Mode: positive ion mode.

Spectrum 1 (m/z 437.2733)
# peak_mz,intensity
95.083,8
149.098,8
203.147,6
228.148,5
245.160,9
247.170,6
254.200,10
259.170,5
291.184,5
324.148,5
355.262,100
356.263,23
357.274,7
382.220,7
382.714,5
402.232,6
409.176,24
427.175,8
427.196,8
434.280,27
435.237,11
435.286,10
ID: Tentative composition C25H41O4S+. A better scan would help confirm this. Observed at 4.8 min.

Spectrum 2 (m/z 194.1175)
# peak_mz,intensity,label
97.991,6,
104.011,6,
107.048,45,C7H7O+ (loss of C4H9NO)
107.085,9,C8H11+ (loss of C3H5NO2)
110.025,10,
116.990,5,
117.938,9,
123.963,9,
127.050,5,
130.882,5,
135.045,100,C8H7O2+ (loss of C3H9N)
136.047,10,
141.040,6,
147.959,6,
165.105,8,
172.032,6,
181.048,4,
194.115,14,
ID: Composition C11H16NO2+; not identified further. A better scan would help confirm this. Observed at 4.0 min.
Ranked candidates: 0.13 (4-carboxyphenyl)methyl-trimethylazanium, C[N+](C)(C)Cc1ccc(C(=O)O)cc1 as [M]+; 0.03 2-phenyl-2-(trimethylazaniumyl)acetate, C[N+](C)(C)C(C(=O)[O-])c1ccccc1 as [M+H]+; 0.03 C[N+](C)(C)CC(=O)c1ccc(O)cc1 as [M]+ (in silico); 0.81 other

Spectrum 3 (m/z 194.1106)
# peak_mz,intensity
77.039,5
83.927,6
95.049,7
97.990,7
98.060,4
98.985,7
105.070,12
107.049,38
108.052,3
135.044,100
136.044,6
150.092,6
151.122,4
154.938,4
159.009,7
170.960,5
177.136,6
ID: No annotation. Observed at 4.6 min.

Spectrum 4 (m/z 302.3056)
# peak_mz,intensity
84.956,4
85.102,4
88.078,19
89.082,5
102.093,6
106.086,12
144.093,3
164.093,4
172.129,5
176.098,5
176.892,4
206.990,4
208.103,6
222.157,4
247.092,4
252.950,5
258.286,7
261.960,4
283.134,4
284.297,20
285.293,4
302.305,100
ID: Composition C18H40NO2+; not identified further. Observed at 5.0 min.

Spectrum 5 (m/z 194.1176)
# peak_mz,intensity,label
83.930,7,
107.049,43,C7H7O+ (loss of C4H9NO)
108.053,9,
121.075,6,
133.060,5,
135.044,100,C8H7O2+ (loss of C3H9N)
136.023,8,
136.048,8,
147.084,12,
155.968,5,
192.098,10,
ID: Composition C11H16NO2+; not identified further. A better scan would help confirm this. Observed at 4.9 min.

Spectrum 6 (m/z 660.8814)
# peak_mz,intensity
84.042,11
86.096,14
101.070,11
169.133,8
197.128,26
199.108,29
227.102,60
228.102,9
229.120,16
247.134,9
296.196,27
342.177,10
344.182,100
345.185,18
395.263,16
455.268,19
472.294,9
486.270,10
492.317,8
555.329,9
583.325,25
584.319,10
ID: Small ions: 86.096 C5H12N+. Observed at 3.4 min.

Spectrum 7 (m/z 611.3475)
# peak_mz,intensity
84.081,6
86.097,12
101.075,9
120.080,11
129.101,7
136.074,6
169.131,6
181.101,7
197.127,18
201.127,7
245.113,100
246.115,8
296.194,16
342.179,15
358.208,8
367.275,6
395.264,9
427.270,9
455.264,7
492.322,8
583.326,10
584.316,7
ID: Small ions: 86.097 C5H12N+, 84.081 C5H10N+. Observed at 3.2 min.

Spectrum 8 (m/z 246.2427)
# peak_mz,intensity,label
88.075,27,C4H10NO+ (loss of C10H22O)
91.056,4,
102.087,3,
106.086,24,C4H12NO2+ (loss of C10H20)
107.051,3,
117.068,3,
120.080,9,
124.081,3,
130.124,3,
131.004,4,
149.911,3,
151.946,3,
154.074,8,
171.905,5,
178.938,4,
180.137,4,
202.210,14,
217.138,4,
228.232,38,C14H30NO+ (loss of H2O)
229.242,4,
231.121,3,
246.243,100,C14H32NO2+ precursor
ID: C14H32NO2+; most likely C14H31NO2 as [M+H]+. No structure assigned. A better scan would help confirm this. Observed at 3.6 min.
Ranked candidates: 0.35 2-[decyl(2-hydroxyethyl)amino]ethanol, CCCCCCCCCCN(CCO)CCO as [M+H]+; 0.11 Myristic acid, CCCCCCCCCCCCCC(=O)O as [M+NH4]+; 0.54 other

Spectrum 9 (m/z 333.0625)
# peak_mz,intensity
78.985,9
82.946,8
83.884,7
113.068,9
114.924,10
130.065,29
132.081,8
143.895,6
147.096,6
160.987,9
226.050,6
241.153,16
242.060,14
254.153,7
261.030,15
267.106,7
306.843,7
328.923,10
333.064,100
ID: Small ions: 132.081 C9H10N+, 130.065 C9H8N+. Often a marker: 130.065 (indole methylene); isomers are possible. Observed at 3.4 min.

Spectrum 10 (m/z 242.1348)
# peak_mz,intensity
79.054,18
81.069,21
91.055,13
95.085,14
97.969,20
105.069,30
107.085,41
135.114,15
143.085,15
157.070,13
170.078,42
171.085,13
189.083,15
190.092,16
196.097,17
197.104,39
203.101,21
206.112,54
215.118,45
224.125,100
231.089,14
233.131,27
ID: Losses from the precursor: H2O to 224.125. Observed at 4.9 min.

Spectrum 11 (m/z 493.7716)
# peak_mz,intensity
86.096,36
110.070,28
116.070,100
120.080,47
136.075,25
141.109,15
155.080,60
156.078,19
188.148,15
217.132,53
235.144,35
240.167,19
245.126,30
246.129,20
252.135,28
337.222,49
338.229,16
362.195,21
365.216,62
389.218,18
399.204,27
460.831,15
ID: Small ions: 120.080 C8H10N+, 116.070 C5H10NO2+, 86.096 C5H12N+. Often a marker: 120.080 (phenylalanine immonium), 86.096 (leucine or isoleucine immonium); isomers are possible. Observed at 3.1 min.

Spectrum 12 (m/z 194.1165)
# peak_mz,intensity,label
78.046,5,
79.055,5,C6H7+ (loss of C5H9NO2)
84.959,4,
98.058,3,
107.048,36,
108.052,5,
118.924,6,
134.074,7,
135.044,100,C8H7O2+ (loss of C3H9N)
135.114,4,
136.044,8,
149.109,5,
149.961,5,
168.067,3,
172.952,6,
194.117,17,C11H16NO2+ precursor
ID: Tentative composition C11H16NO2+. A better scan would help confirm this. Observed at 4.6 min.

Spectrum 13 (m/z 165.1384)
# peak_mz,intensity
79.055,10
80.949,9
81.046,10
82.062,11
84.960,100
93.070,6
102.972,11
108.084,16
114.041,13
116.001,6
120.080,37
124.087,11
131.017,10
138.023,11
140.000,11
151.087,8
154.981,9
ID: Losses from the precursor: C2H7N to 120.080. Small ions: 93.070 C7H9+, 79.055 C6H7+. Observed at 4.4 min.

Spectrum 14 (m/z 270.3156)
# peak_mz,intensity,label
84.959,1,
85.103,2,
94.067,1,
102.128,3,C6H16N+ (loss of C12H24)
121.104,1,
128.863,1,
155.029,1,
158.018,1,
179.071,1,
184.206,4,C12H26N+ (loss of C6H14)
186.221,33,C12H28N+ (loss of C6H12)
187.226,4,
188.233,1,
206.047,1,
270.316,100,C18H40N+ precursor
ID: Composition C18H40N+; not identified further. Class: Organonitrogen compounds. A better scan would help confirm this. Observed at 5.4 min.

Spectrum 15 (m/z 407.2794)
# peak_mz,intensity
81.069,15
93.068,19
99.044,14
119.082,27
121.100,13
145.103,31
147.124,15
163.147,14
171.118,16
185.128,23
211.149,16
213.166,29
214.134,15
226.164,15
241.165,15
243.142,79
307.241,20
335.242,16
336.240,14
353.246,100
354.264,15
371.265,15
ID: [M+H]+ of C24H38O5; best candidate, uncertain: 3-alpha-7-beta-12-keto, CC(CCC(=O)O)C1CCC2C3C(O)CC4CC(O)CCC4(C)C3CC(=O)C12C. Much of the strong signal is not assigned to this ion. Observed at 4.4 min.

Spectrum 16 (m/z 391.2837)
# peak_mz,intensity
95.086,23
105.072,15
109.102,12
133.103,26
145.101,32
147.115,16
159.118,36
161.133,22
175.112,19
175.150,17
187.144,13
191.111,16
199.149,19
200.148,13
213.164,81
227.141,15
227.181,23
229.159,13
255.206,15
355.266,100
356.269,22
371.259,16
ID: C24H39O4+; most likely C24H38O4 as [M+H]+. No structure assigned. Observed at 4.8 min.

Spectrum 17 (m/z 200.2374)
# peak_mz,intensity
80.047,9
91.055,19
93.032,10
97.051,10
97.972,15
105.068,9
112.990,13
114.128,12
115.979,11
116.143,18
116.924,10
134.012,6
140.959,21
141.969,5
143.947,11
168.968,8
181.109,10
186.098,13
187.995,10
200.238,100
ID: Tentative composition C13H30N+. Observed at 3.8 min.

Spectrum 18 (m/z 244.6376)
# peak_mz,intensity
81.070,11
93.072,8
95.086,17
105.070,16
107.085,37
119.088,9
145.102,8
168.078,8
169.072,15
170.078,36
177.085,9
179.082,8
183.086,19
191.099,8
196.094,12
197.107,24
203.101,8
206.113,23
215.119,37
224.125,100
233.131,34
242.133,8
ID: Unknown. Observed at 4.9 min.

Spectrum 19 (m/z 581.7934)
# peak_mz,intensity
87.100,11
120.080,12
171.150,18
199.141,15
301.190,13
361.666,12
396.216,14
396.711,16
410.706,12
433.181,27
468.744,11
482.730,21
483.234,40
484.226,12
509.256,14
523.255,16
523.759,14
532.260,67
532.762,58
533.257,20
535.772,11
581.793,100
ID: Small ions: 171.150 C9H19N2O+, 120.080 C8H10N+. Often a marker: 120.080 (phenylalanine immonium); isomers are possible. Observed at 3.1 min.

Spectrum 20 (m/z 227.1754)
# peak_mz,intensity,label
84.960,12,
85.037,5,
86.096,100,C5H12N+ (loss of C7H11NO2)
90.951,4,
91.054,6,C7H7+ (loss of C5H16N2O2)
96.084,6,
98.099,16,
112.077,4,
114.091,12,C6H12NO+ (loss of C6H11NO)
116.921,7,
126.088,5,
128.065,8,
129.103,6,
130.907,4,
146.931,5,
154.158,54,
154.936,7,
155.162,5,
169.096,5,
182.156,11,
199.174,5,
216.970,4,
ID: Composition C12H23N2O2+; not identified further. Class: Carboxylic acids and derivatives. A better scan would help confirm this. Observed at 3.2 min.
Ranked candidates: 0.06 Leucylleucine, CC(C)CC(N)C(=O)NC(CC(C)C)C(=O)O as [M+H-H2O]+; 0.05 Cyclo-(Leu-Ile), CCC(C)C1N=C(O)C(CC(C)C)N=C1O as [M+H]+; 0.03 Cyclo(L-leucyl-leucyl), CC(C)CC1NC(=O)C(CC(C)C)NC1=O as [M+H]+; 0.86 other

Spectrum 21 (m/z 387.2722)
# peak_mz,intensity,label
110.069,5,C3H9N3Na+
116.070,5,C5H10NO2+
117.996,7,
133.103,6,
140.140,5,
173.917,8,
178.120,10,C9H17NNaO+
178.212,5,
179.124,5,
184.106,5,C6H15N3NaO2+
194.062,5,
196.135,7,
205.132,100,C10H18N2NaO+ (loss of C10H18N2O)
206.135,15,
215.061,6,
242.026,6,
257.109,6,
266.905,5,
268.920,6,
275.821,6,
316.870,5,
385.060,8,
ID: Composition C20H36N4NaO2+; not identified further. A better scan would help confirm this. Observed at 3.4 min.

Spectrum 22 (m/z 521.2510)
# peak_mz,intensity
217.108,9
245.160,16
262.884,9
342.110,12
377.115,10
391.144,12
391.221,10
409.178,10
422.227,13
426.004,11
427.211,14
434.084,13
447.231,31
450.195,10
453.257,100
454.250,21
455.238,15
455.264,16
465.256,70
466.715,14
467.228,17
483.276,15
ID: Tentative composition C29H38NaO7+. Another ion of the same compound would help confirm this. Observed at 4.9 min.

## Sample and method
Acquired on: maXis
Time: 72 h anaerobic incubation
Run type: medium control
Medium: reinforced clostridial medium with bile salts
Strain: Bifidobacterium adolescentis L2_32
Method: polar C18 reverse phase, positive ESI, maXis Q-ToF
Extract: methanol
Data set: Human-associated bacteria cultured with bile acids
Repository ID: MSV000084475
